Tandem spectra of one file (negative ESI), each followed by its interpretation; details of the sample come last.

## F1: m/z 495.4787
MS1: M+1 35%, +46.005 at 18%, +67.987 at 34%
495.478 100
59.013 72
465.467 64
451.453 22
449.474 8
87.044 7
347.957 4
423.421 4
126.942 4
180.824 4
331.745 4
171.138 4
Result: Composition C32H63O3-; not identified further. Eluted at 16.7 min. Energy setting: 30.

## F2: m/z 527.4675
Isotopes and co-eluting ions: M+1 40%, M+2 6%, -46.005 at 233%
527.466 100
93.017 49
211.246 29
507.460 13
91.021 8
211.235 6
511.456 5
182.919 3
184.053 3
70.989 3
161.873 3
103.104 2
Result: Ion formula probably C32H63O5-. This ion alone may not settle the call. Eluted at 16.5 min. Energy setting: 30.

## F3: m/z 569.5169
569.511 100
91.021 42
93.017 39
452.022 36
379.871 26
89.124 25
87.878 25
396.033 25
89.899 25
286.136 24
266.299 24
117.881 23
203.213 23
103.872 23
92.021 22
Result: Ion formula probably C35H69O5-. This ion alone may not settle the call. Much of the strong signal is not assigned to this ion. The spectrum may be mixed. Eluted at 16.6 min. Energy setting: 30.

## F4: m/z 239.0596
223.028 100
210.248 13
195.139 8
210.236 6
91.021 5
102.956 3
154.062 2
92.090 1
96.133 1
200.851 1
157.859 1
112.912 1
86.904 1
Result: Formula candidates: C8H15O6S-, score 0.20. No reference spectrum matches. Eluted at 16.4 min. Energy setting: 30.

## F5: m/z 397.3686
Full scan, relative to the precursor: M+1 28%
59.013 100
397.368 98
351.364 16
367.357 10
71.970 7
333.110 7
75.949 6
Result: Composition C25H49O3-; not identified further. Eluted at 16.6 min. Energy setting: 30.

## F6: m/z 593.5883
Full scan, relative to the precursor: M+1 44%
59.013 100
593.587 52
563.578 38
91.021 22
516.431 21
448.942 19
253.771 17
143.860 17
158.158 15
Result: Ion formula probably C39H77O3-. Eluted at 16.6 min. Energy setting: 30.

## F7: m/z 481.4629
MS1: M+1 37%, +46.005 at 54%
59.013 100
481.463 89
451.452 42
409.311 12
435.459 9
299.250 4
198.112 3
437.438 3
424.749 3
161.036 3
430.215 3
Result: Composition C31H61O3-; not identified further. Eluted at 16.6 min. Energy setting: 30.

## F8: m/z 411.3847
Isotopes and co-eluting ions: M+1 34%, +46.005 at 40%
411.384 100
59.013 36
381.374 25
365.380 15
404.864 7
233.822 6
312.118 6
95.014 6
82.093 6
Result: Composition C26H51O3-; not identified further. Eluted at 16.6 min. Energy setting: 30.

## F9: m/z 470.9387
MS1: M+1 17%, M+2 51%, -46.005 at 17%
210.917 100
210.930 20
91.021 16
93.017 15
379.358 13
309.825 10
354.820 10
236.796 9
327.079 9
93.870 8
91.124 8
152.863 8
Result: Reads as inorganic or metal-containing ion. Eluted at 16.7 min. Energy setting: 30.

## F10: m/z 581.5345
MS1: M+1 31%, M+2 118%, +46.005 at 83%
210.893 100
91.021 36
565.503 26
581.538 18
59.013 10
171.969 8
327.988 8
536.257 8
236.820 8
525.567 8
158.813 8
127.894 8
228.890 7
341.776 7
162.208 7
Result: Reads as inorganic or metal-containing ion. Eluted at 16.6 min. Energy setting: 30.

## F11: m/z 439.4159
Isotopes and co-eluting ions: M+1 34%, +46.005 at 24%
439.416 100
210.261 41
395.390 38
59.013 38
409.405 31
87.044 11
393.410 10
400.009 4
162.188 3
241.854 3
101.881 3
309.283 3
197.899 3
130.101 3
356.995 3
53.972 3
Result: Ion formula probably C28H55O3-. This spectrum alone may not be enough to confirm it. Eluted at 16.7 min. Energy setting: 30.
Assigned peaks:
  59.013: C2H3O2-
  87.044: C4H7O2-
  393.410: C27H53O- (CH2O2 lost)
  395.390: C26H51O2- (C2H4O lost)
  409.405: C27H53O2- (CH2O lost)
  439.416: precursor

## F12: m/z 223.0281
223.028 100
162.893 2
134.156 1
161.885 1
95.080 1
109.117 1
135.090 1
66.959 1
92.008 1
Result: Reads as inorganic or metal-containing ion. A better scan would help confirm this. Eluted at 16.6 min. Energy setting: 30.

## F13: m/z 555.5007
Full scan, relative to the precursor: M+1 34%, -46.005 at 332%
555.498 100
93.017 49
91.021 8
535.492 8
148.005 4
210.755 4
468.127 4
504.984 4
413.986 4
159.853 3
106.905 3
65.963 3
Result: Ion formula probably C34H67O5-. This ion alone may not settle the call. Eluted at 16.6 min. Energy setting: 30.

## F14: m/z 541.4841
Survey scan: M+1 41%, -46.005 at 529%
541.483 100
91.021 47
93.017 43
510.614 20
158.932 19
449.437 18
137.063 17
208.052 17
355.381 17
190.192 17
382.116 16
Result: Composition C33H65O5-; not identified further. This ion alone may not settle the call. Much of the strong signal is not assigned to this ion. Eluted at 16.5 min. Energy setting: 30.

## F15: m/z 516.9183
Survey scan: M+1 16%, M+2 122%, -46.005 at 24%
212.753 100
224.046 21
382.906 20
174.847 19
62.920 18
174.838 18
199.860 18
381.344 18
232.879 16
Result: Reads as inorganic or metal-containing ion. Eluted at 16.6 min. Energy setting: 30.

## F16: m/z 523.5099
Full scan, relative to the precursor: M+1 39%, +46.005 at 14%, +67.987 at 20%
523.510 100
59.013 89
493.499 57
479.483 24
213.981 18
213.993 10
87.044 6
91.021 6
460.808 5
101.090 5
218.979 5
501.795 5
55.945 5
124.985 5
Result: Composition C34H67O3-; not identified further. Eluted at 16.4 min. Energy setting: 30.

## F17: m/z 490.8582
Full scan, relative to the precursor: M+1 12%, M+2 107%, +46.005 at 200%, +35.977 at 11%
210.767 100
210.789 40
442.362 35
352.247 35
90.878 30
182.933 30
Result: Reads as inorganic or metal-containing ion. Eluted at 16.6 min. Energy setting: 30.

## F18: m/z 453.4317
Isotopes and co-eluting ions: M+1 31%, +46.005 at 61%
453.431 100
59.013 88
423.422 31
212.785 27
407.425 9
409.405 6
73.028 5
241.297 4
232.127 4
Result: Composition C29H57O3-; not identified further. Eluted at 16.6 min. Energy setting: 30.

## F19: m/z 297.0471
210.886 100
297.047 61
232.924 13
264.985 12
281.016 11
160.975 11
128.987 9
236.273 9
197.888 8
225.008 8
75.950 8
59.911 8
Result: Reads as inorganic or metal-containing ion. The spectrum may be mixed. Eluted at 16.4 min. Energy setting: 30.

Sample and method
MS platform: Thermo Q Exactive HF-X Orbitrap
Preparation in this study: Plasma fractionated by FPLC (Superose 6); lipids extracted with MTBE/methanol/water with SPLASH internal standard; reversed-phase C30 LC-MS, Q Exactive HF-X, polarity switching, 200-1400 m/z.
Run details: run type: pooled QC; method: reversed phase C30, polarity switching; material: Blood (plasma); sec fraction: QC Pool; sample source: Plasma VLDL Fraction
Study: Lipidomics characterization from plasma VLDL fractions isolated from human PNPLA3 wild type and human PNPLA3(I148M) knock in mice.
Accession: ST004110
